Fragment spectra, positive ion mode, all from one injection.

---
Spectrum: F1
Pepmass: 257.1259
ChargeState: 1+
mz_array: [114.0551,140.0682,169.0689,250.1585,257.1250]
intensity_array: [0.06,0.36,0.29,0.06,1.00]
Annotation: [M+Na]+ of C13H18N2O2, probably Coumaroyl putrescin, NCCCCNC(=O)C=Cc1ccc(O)cc1. Another ion of the same compound would help confirm this. Elutes at 1.5 min.
Annotated peaks: 257.1250: C13H18N2NaO2+ (precursor); 140.0682: C5H11NNaO2+; 114.0551: C5H8NO2+

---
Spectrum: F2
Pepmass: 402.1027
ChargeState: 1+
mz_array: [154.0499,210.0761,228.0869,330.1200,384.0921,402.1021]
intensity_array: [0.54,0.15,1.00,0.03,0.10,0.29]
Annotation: Neutral losses: H2O to 384.0921. Formula candidates: C16H20NO11+ (96% of fragment height). If C16H20NO11+: fragments: 384.0921 C16H18NO10+, 228.0869 C10H14NO5+, 210.0761 C10H12NO4+, 154.0499 C7H8NO3+. Elutes at 1.5 min.

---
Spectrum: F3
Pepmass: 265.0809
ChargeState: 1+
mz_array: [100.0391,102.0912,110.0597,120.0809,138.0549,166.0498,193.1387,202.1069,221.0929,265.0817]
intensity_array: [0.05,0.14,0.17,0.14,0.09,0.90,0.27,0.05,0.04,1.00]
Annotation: C12H13N2O5+; most likely C12H12N2O5 as [M+H]+. No structure assigned. Elutes at 1.6 min.
Annotated peaks: 265.0817: C12H13N2O5+ (precursor); 221.0929: C11H13N2O3+ (loss of CO2); 166.0498: C8H8NO3+ (loss of C4H5NO2); 138.0549: C7H8NO2+; 120.0809: C8H10N+; 110.0597: C6H8NO+; 100.0391: C4H6NO2+

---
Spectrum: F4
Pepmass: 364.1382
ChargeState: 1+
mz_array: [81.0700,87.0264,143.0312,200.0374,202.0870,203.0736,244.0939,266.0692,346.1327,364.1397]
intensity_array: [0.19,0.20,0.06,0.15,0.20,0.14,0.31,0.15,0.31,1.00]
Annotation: Neutral losses: C6H10O5 to 202.0870. Fragments with one fitting formula: 81.0700 C6H9+. Elutes at 1.7 min.

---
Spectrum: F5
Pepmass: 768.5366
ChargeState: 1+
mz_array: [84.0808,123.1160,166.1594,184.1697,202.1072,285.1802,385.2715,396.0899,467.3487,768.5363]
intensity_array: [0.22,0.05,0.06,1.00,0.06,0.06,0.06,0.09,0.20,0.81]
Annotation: Fragments with one fitting formula: 166.1594 C11H20N+, 123.1160 C9H15+, 84.0808 C5H10N+. Commonly read as 84.0808 (lysine or pipecolate immonium), though other structures fit. Elutes at 1.8 min.

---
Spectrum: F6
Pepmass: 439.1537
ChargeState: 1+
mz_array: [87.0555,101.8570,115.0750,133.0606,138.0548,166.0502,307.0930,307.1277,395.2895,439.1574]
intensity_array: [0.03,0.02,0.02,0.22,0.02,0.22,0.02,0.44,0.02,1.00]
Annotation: Fragments with one fitting formula: 87.0555 C3H7N2O+. Formula candidates: C16H27N2O12+ (83% of fragment height); C20H27N2O7S+ (83% of fragment height). Elutes at 1.9 min.

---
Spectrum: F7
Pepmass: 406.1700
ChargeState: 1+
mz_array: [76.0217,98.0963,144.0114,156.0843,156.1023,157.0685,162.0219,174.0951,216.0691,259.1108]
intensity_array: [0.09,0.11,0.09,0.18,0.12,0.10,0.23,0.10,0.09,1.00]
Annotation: Fragments with one fitting formula: 156.1023 C8H14NO2+, 98.0963 C6H12N+. Formula candidates: C21H28NO5S+ (97% of fragment height). Elutes at 1.9 min.

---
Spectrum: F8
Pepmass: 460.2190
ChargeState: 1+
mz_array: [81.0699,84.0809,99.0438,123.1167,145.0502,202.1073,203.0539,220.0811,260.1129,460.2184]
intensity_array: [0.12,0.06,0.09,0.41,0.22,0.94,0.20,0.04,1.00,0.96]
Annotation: Ion formula probably C21H34NO10+. Elutes at 2.0 min.
Possible structures for C21H33NO10 [M+H]+ (probability): CC1(C)CC(OC(=O)CCC(=O)O)CC(C)(C)N1CCOC(=O)CCC(=O)OCC(=O)O (in silico) (0.11); other (0.89)
Annotated peaks: 460.2184: C21H34NO10+ (precursor); 260.1129: C11H18NO6+; 220.0811: C8H14NO6+; 203.0539: C8H11O6+; 202.1073: C9H16NO4+; 145.0502: C6H9O4+; 123.1167: C9H15+; 99.0438: C5H7O2+; 84.0809: C5H10N+; 81.0699: C6H9+

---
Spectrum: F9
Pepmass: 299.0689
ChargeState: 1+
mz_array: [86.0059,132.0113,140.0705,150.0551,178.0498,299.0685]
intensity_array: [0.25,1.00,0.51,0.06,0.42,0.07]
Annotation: Ion formula probably C12H15N2O5S+. Elutes at 2.1 min.
Annotated peaks: 299.0685: C12H15N2O5S+ (precursor); 178.0498: C9H8NO3+; 150.0551: C8H8NO2+; 140.0705: C7H10NO2+; 132.0113: C4H6NO2S+; 86.0059: C3H4NS+

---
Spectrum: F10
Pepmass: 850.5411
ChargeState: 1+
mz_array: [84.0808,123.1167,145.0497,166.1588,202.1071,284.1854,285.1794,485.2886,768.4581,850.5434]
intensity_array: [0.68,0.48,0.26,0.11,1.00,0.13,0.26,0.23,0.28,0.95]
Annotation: Fragments with one fitting formula: 166.1588 C11H20N+, 123.1167 C9H15+, 84.0808 C5H10N+. Commonly read as 84.0808 (lysine or pipecolate immonium), though other structures fit. Elutes at 2.3 min.

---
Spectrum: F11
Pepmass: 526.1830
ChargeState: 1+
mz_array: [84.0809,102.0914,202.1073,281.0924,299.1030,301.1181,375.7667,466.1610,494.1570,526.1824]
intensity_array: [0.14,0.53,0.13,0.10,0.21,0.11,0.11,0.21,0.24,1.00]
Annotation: Neutral losses: CH4O to 494.1570, C2H4O2 to 466.1610. Fragments with one fitting formula: 84.0809 C5H10N+. Commonly read as 84.0809 (lysine or pipecolate immonium), though other structures fit. Elutes at 2.3 min.

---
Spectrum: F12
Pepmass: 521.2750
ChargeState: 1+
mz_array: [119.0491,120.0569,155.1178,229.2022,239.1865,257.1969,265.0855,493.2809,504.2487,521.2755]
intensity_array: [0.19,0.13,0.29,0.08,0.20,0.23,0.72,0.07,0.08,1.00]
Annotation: Ion formula probably C29H37N4O5+. Elutes at 2.4 min.
Annotated peaks: 521.2755: C29H37N4O5+ (precursor); 504.2487: C29H34N3O5+ (loss of NH3); 493.2809: C28H37N4O4+ (loss of CO); 265.0855: C17H13O3+; 257.1969: C12H25N4O2+; 239.1865: C12H23N4O+; 229.2022: C11H25N4O+; 155.1178: C8H15N2O+; 120.0569: C8H8O+•; 119.0491: C8H7O+

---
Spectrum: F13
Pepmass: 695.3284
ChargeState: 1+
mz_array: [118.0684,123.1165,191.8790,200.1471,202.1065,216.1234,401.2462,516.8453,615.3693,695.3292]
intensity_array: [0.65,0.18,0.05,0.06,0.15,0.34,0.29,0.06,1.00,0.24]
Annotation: Neutral losses: SO3 to 615.3693. Fragments with one fitting formula: 123.1165 C9H15+. Elutes at 2.6 min.

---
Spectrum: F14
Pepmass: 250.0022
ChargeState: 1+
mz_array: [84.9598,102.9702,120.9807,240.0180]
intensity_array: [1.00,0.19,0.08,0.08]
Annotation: Reads as inorganic or metal-containing ion. Elutes at 2.6 min.

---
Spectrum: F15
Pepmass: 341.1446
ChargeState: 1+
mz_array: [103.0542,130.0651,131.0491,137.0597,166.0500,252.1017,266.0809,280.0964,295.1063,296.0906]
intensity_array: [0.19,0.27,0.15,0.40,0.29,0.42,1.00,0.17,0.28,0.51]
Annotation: Fragments with one fitting formula: 130.0651 C9H8N+, 103.0542 C8H7+. Commonly read as 130.0651 (indole methylene), though other structures fit. Elutes at 2.7 min.

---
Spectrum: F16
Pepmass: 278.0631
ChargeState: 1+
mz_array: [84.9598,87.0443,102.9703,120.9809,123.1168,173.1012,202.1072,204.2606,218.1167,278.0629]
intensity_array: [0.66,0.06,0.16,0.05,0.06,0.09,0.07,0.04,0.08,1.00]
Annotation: Ion formula C11H13NNaO6+; adduct and structure open. Another ion of the same compound would help confirm this. Elutes at 2.7 min.

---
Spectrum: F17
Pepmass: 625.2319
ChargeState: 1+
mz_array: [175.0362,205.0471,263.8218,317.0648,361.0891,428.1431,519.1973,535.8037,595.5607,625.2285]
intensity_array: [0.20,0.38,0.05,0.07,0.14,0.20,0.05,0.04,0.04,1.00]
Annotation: Formula candidates: C20H42N4O16P+ (75% of fragment height). Elutes at 2.8 min.

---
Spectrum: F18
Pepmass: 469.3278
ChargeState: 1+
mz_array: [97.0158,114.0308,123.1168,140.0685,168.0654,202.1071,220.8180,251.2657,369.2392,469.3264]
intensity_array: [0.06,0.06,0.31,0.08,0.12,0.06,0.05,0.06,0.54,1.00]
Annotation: Fragments with one fitting formula: 123.1168 C9H15+. Formula candidates: C25H45N2O6+ (76% of fragment height). Elutes at 2.8 min.

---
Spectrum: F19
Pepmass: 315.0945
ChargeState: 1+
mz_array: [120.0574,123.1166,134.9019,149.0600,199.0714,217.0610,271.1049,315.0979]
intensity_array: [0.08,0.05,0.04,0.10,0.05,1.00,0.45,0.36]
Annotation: Neutral losses: CO2 to 271.1049. Formula candidates: C14H16N2NaO5+ (93% of fragment height). Elutes at 2.9 min.

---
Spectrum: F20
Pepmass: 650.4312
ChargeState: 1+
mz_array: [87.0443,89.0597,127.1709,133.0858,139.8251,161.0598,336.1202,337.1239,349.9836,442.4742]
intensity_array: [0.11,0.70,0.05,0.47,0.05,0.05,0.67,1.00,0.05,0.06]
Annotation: Ion formula C29H64NO14+; adduct and structure open. A better scan would help confirm this. Elutes at 3.0 min.

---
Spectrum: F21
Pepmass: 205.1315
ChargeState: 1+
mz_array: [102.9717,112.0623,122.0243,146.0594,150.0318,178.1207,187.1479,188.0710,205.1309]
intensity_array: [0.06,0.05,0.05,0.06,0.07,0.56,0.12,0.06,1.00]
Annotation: Ion formula probably C10H18N2NaO+. Elutes at 3.0 min.
Annotated peaks: 205.1309: C10H18N2NaO+ (precursor); 178.1207: C9H17NNaO+ (loss of HCN)

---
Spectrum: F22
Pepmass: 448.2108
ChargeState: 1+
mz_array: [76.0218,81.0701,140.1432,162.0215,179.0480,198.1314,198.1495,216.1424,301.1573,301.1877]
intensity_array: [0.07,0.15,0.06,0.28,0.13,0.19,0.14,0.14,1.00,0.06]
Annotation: Tentatively CCCCCCC(CC=O)SCC(NC(=O)CCC(N)C(=O)O)C(=O)NCC(=O)O or a related isomer (C19H33N3O7S, [M+H]+). Elutes at 3.1 min.
Possible structures for C19H33N3O7S [M+H]+ (probability): CCCCCCC(CC=O)SCC(NC(=O)CCC(N)C(=O)O)C(=O)NCC(=O)O (0.42); CCCCCCCC(C=O)SCC(NC(=O)CCC(N)C(=O)O)C(=O)NCC(=O)O (in silico) (0.04); other (0.54)
Annotated peaks: 301.1573: C14H25N2O3S+; 216.1424: C11H22NOS+; 198.1495: C11H20NO2+; 198.1314: C11H20NS+; 179.0480: C5H11N2O3S+; 162.0215: C5H8NO3S+; 140.1432: C9H18N+; 81.0701: C6H9+; 76.0218: C2H6NS+

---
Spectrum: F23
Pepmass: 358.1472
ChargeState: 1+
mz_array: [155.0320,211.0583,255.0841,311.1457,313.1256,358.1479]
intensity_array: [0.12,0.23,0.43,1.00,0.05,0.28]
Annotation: Formula candidates: C14H25NNaO8+ (95% of fragment height). Elutes at 3.2 min.

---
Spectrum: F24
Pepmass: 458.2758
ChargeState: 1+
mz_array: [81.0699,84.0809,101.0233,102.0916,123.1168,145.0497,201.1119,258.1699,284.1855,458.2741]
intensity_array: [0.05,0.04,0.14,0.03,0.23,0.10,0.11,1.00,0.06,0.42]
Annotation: Fragments with one fitting formula: 123.1168 C9H15+, 101.0233 C4H5O3+. Formula candidates: C23H40NO8+ (87% of fragment height). Elutes at 3.3 min.

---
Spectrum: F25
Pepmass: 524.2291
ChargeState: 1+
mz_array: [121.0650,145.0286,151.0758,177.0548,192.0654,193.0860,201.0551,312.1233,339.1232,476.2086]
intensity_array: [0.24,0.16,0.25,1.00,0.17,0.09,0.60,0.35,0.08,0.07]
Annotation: Fragments with one fitting formula: 121.0650 C8H9O+. Formula candidates: C29H34NO8+ (88% of fragment height). Elutes at 3.3 min.

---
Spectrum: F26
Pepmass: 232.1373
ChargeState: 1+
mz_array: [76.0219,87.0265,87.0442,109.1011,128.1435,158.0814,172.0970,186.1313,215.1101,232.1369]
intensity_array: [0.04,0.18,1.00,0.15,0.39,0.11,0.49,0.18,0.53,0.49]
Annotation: Ion formula probably C11H22NO2S+. The call may need more than this one scan. Elutes at 3.4 min.
Possible structures for C11H21NO2S [M+H]+ (probability): 2-heptyl-1,3-thiazolidine-4-carboxylic acid, CCCCCCCC1NC(C(=O)O)CS1 (0.43); other (0.57)
Annotated peaks: 232.1369: C11H22NO2S+ (precursor); 215.1101: C11H19O2S+ (loss of NH3); 186.1313: C10H20NS+ (loss of CH2O2); 128.1435: C8H18N+; 109.1011: C8H13+; 87.0442: C4H7O2+; 87.0265: C4H7S+; 76.0219: C2H6NS+

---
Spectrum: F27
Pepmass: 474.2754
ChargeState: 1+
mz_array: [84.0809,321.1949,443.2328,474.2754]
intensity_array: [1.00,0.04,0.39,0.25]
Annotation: Ion formula probably C29H36N3O3+. Elutes at 3.6 min.
Annotated peaks: 474.2754: C29H36N3O3+ (precursor); 443.2328: C28H31N2O3+ (loss of CH5N); 321.1949: C21H25N2O+; 84.0809: C5H10N+

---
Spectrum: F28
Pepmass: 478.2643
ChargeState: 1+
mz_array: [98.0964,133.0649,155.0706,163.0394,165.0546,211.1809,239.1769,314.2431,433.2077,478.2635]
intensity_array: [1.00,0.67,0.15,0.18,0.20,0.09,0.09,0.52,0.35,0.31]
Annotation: Neutral losses: C2H7N to 433.2077. Fragments with one fitting formula: 155.0706 C8H11O3+, 98.0964 C6H12N+. Elutes at 3.8 min.

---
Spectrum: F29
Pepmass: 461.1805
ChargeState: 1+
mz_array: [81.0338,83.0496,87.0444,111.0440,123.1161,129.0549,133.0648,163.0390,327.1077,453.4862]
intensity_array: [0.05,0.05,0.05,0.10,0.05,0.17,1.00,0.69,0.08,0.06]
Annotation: Formula candidates: C24H29O9+ (90% of fragment height). If C24H29O9+: main product ions: 327.1077 C15H19O8+, 163.0390 C9H7O3+, 133.0648 C9H9O+, 129.0549 C6H9O3+, 123.1161 C9H15+, 111.0440 C6H7O2+, 87.0444 C4H7O2+, 83.0496 C5H7O+, 81.0338 C5H5O+. Elutes at 3.8 min.

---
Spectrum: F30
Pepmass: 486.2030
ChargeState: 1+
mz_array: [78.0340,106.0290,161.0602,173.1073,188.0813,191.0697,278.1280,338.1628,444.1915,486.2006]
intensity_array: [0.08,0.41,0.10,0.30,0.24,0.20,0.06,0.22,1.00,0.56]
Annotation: C28H28N3O5+; most likely C28H27N3O5 as [M+H]+. No structure assigned. Elutes at 3.8 min.
Annotated peaks: 486.2006: C28H28N3O5+ (precursor); 444.1915: C26H26N3O4+ (loss of C2H2O); 338.1628: C20H22N2O3+•; 278.1280: C17H16N3O+; 191.0697: C11H11O3+; 188.0813: C10H10N3O+; 173.1073: C11H13N2+; 161.0602: C10H9O2+; 106.0290: C6H4NO+; 78.0340: C5H4N+

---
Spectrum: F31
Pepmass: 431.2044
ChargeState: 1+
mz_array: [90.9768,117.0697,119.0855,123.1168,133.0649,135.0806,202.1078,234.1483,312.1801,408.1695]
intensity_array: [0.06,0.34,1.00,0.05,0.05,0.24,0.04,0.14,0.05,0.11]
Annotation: Ion formula probably C24H31O7+. Elutes at 3.9 min.
Annotated peaks: 135.0806: C9H11O+; 133.0649: C9H9O+; 123.1168: C9H15+; 119.0855: C9H11+; 117.0697: C9H9+

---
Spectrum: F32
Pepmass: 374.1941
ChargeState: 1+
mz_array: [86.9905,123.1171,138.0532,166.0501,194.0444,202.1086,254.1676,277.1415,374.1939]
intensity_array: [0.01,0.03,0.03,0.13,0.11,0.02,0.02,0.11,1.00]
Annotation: C19H29NNaO5+; most likely C19H29NO5 as [M+Na]+. No structure assigned. Elutes at 4.0 min.
Annotated peaks: 374.1939: C19H29NNaO5+ (precursor); 277.1415: C14H22NaO4+ (loss of C5H7NO); 254.1676: C18H22O+•; 202.1086: C9H16NO4+; 194.0444: C9H8NO4+; 166.0501: C8H8NO3+; 138.0532: C5H9NNaO2+; 123.1171: C9H15+

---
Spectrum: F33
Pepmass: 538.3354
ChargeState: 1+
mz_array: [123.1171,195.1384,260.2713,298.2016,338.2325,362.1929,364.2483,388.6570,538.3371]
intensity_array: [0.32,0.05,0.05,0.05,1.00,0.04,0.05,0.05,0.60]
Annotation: Fragments with one fitting formula: 123.1171 C9H15+. Formula candidates: C29H48NO8+ (84% of fragment height). Elutes at 4.0 min.

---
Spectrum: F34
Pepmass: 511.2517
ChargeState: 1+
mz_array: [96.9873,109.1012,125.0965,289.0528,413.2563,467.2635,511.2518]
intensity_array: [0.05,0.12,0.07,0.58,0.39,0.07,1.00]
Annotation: C24H40NaO10+; most likely C24H40O10 as [M+Na]+. No structure assigned. Elutes at 4.0 min.
Annotated peaks: 511.2518: C24H40NaO10+ (precursor); 467.2635: C23H40NaO8+ (loss of CO2); 289.0528: C9H14NaO9+; 125.0965: C8H13O+; 109.1012: C8H13+

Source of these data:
Organism or sample type: Zea mays
Instrument: Q-Exactive
Study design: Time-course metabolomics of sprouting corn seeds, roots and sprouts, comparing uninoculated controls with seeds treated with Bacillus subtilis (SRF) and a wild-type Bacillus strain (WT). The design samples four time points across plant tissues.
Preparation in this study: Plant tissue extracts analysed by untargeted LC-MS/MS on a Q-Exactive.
Time: time point T4
Treatment: uninoculated control
Material: root
Title: Corn Time Laps II
MassIVE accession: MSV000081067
